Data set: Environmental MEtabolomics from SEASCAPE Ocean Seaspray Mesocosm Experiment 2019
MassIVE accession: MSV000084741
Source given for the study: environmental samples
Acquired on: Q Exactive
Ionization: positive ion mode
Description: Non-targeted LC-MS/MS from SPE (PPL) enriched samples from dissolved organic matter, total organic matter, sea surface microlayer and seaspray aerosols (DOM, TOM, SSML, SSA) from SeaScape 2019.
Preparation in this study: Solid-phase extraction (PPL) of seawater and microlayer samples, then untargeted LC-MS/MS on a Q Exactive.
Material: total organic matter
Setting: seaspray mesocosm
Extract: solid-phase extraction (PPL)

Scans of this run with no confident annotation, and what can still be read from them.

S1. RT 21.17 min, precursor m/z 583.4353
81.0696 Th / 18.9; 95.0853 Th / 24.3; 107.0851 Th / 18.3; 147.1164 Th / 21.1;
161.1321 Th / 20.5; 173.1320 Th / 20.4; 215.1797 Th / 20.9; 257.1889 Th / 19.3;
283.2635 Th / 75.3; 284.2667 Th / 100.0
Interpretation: By mass alone: 173.1320 C13H17+, 161.1321 C12H17+, 147.1164 C11H15+, 107.0851 C8H11+, 95.0853 C7H11+, 81.0696 C6H9+. Formula: undetermined. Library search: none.

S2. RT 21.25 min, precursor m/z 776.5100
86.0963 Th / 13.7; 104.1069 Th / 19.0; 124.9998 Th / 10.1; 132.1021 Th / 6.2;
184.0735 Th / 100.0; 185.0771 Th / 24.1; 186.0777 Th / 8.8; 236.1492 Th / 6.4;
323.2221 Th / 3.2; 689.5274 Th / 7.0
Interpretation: Ion formula probably C40H75NO11P+. Likely class: Glycerophospholipids. Confidence 0.64.
Structure candidates for C40H74NO11P [M+H]+, most likely first: CCCCCCCCCCCCCC(=O)OCC(COP(=O)([O-])OCC[N+](C)(C)C)OC(=O)CC=CCC1C(O)CC(O)C1C=CC(O)CCCCC 0.06; CCCCCCCCCCCCCC(=O)OC(COC(=O)CC=CCC1C(O)CC(O)C1C=CC(O)CCCCC)COP(=O)([O-])OCC[N+](C)(C)C 0.05; something else 0.89

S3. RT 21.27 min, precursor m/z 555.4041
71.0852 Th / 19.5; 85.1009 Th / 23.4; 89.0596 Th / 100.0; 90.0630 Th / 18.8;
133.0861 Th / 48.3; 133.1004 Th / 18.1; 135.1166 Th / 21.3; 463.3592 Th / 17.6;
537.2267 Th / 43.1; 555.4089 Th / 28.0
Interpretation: Ion formula probably C35H55O5+. Confidence 0.83.

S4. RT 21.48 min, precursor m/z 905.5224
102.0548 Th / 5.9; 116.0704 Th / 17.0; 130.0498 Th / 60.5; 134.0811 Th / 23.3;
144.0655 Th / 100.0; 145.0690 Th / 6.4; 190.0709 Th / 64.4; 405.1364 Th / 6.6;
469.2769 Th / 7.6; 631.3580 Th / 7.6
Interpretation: By mass alone: 144.0655 C6H10NO3+, 134.0811 C5H12NO3+, 130.0498 C5H8NO3+, 116.0704 C5H10NO2+, 102.0548 C4H8NO2+. Formula: undetermined. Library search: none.

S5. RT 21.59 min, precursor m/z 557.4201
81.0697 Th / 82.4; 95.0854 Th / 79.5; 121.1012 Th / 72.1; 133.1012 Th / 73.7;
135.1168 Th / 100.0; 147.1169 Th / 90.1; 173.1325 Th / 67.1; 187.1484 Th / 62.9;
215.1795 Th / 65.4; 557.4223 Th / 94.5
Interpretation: Ion formula probably C35H57O5+.

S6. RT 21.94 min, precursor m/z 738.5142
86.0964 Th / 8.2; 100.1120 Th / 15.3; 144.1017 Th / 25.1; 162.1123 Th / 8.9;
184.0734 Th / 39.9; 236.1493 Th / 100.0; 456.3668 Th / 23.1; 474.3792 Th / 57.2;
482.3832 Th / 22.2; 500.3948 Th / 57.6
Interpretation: By mass alone: 162.1123 C7H16NO3+, 144.1017 C7H14NO2+, 100.1120 C6H14N+, 86.0964 C5H12N+. Formula: undetermined. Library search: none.

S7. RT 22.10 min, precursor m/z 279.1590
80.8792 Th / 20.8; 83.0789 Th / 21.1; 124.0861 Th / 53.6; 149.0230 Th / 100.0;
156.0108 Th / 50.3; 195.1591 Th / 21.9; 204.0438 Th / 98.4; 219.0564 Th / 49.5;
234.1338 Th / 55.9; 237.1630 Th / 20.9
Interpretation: Likely Dibutyl phthalate, CCCCOC(=O)c1ccccc1C(=O)OCCCC or a close isomer (C16H22O4, [M+H]+).

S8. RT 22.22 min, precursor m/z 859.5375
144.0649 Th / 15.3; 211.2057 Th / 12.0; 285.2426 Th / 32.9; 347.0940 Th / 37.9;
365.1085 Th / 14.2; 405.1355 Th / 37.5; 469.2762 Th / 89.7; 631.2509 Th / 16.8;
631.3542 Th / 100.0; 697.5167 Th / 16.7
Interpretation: Formula: undetermined. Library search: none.

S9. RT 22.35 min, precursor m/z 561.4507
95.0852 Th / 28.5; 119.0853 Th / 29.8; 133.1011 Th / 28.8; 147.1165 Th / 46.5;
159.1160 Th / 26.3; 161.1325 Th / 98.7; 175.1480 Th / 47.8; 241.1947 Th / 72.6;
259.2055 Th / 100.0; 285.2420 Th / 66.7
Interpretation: Fragment formulas: 285.2420 C17H33O3+, 259.2055 C18H27O+, 241.1947 C18H25+, 175.1480 C13H19+, 161.1325 C12H17+, 147.1165 C11H15+. Ion formula probably C35H61O5+.

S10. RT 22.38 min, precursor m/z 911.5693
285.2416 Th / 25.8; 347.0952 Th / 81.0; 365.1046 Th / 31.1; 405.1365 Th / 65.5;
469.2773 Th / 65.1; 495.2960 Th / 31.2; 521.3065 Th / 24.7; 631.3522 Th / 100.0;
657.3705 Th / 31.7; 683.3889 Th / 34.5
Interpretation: Formula: undetermined. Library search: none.

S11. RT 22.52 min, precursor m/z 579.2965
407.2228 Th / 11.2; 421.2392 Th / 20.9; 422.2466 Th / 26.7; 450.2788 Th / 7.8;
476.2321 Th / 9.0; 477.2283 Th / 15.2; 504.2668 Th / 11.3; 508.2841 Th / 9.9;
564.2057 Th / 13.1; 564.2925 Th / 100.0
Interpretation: Ion formula C35H39N4O4+; adduct and structure open. This scan alone may not settle the call. Some main peaks are unassigned, so the spectrum may be mixed.

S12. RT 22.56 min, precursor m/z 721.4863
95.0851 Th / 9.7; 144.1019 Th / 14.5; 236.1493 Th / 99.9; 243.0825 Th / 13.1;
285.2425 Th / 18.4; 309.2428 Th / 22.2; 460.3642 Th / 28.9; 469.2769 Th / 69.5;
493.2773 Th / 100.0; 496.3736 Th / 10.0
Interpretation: By mass alone: 144.1019 C7H14NO2+, 95.0851 C7H11+. Formula: undetermined. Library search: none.

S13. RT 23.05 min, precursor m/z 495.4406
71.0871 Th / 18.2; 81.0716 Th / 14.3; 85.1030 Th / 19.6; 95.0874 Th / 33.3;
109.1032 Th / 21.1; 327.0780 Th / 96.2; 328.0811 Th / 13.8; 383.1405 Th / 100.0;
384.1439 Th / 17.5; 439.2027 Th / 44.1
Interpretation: Ion formula C31H59O4+; adduct and structure open. This scan alone may not settle the call. Some main peaks are unassigned, so the spectrum may be mixed.

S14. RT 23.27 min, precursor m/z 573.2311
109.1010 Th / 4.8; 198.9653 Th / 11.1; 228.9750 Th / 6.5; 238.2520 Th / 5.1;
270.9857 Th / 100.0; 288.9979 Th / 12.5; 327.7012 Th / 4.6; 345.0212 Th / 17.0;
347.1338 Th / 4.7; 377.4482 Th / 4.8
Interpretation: Ion formula probably C28H38NaO11+. This scan alone may not settle the call. Confidence 0.70.

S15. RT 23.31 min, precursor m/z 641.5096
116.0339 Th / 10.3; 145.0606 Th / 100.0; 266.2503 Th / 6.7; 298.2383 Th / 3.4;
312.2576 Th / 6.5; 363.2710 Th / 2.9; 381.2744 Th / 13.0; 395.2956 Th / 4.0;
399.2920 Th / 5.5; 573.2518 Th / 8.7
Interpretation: Peaks explained: 381.2744 C21H37N2O4+, 145.0606 C5H9N2O3+, 116.0339 C4H6NO3+. Ion C36H69N2O7+, likely [M+H]+ of C36H68N2O7; structure open. Likely class: Carboxylic acids and derivatives. Confidence 0.96.
Structure candidates for C36H68N2O7 [M+H]+, most likely first: NAGlySer 15:0/16:0, CCCCCCCCCCCCCCC(=O)OC(CCCCCCCC)CCCCCCC(=O)NCC(=O)NC(CO)C(=O)O 0.16; CC(C)CCCCCCCCCCCC(=O)OC(CCCCCCCCCCC(C)C)CC(=O)NCC(=O)NC(CO)C(=O)O 0.15; Topostin D (D640), CCCCCCCCCCCCCC(CC(=O)NCC(=O)NC(CO)C(=O)O)OC(=O)CCCCCCCCCCCC(C)C 0.09; something else 0.60

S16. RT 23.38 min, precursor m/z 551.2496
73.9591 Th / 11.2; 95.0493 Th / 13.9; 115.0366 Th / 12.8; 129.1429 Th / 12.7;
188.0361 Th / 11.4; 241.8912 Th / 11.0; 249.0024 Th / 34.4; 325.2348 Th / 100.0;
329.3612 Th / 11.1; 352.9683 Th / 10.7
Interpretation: Likely the lipid SQMG 14:0 (C23H44O11S, [M+Na]+). This scan alone may not settle the call. Confidence 0.72.

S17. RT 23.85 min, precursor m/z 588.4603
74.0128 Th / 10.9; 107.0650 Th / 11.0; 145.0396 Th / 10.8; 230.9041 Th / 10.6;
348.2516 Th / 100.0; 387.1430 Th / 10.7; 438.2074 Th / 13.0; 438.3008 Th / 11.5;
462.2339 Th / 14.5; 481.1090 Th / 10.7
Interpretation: Ion formula C34H63NNaO5+; adduct and structure open. This scan alone may not settle the call.

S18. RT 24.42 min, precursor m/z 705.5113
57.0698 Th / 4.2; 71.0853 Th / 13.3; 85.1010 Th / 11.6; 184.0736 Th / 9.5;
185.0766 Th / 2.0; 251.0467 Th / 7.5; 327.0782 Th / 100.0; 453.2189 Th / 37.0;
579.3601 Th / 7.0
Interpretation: By mass alone: 85.1010 C6H13+, 71.0853 C5H11+. Formula: undetermined. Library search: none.

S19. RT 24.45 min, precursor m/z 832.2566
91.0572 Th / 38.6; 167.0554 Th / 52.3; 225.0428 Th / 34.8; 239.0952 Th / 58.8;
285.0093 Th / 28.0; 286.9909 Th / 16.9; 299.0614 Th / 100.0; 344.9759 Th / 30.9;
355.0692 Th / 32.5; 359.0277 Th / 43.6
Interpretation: Reads as siloxane background ion. Confidence 0.95.

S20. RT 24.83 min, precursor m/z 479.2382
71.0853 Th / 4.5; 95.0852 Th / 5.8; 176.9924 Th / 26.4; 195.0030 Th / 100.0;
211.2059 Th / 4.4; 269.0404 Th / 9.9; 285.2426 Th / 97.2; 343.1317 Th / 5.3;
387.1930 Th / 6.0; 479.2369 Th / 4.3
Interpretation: A weak lead: LPG 14:0, C20H41O9P, [M+Na]+. Confidence 0.58.

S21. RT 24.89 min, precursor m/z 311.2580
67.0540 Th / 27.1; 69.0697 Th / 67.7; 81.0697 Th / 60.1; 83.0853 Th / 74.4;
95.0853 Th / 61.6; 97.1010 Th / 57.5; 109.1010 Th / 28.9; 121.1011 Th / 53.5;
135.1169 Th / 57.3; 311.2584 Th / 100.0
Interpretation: Ion C19H35O3+, likely [M+H-H2O]+ of C19H36O4; structure open. Likely class: Glycerolipids. Confidence 0.89.

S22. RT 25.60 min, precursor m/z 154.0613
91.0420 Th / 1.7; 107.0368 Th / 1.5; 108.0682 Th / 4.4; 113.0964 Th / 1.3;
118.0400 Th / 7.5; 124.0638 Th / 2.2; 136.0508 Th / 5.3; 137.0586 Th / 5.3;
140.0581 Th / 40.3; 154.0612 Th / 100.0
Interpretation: Losses from the precursor: H2O to 136.0508, 2 H2O to 118.0400. Assigned ions: 136.0508 C6H6N3O+, 118.0400 C6H4N3+. Ion C6H8N3O2+, likely [M+H]+ of C6H7N3O2; structure open.

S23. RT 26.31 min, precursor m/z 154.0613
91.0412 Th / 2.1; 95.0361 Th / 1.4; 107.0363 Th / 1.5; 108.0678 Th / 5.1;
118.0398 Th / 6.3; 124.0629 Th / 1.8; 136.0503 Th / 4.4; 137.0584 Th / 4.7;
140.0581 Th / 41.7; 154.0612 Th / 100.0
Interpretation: Losses from the precursor: H2O to 136.0503, 2 H2O to 118.0398. Assigned ions: 136.0503 C6H6N3O+, 118.0398 C6H4N3+. Ion C6H8N3O2+, likely [M+H]+ of C6H7N3O2; structure open.
